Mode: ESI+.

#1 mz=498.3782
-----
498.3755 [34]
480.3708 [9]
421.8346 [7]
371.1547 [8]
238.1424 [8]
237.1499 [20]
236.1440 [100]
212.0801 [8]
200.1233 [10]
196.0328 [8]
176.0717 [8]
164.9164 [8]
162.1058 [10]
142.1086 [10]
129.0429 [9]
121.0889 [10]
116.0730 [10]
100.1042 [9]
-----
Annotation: Tentative composition C28H52NO6+. Estimated probability 0.83. Elutes at 379 s.
Peak assignments: m/z 236.1440 C17H18N+; m/z 480.3708 C28H50NO5+ (H2O lost); m/z 498.3755 C28H52NO6+ (precursor)

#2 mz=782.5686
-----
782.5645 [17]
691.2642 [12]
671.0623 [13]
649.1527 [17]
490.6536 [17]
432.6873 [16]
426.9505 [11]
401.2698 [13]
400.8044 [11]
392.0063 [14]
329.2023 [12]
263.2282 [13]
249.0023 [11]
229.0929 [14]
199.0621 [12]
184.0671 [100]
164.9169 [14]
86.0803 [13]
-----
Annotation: Tentative composition C44H81NO8P+. Some main peaks are unassigned, so the spectrum may be mixed. Elutes at 435 s.

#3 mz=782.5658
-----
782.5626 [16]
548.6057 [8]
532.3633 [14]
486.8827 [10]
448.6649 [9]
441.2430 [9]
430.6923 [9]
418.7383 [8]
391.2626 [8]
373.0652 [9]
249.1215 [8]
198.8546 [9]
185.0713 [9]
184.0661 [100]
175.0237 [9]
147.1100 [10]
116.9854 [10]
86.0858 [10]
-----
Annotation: Tentative composition C42H82NNaO8P+. Elutes at 445 s.

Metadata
Source given for the study: Porites
Mass spectrometer: maXis
Method: maXis QTOF
Study: Coral Interface Metabolomics
MassIVE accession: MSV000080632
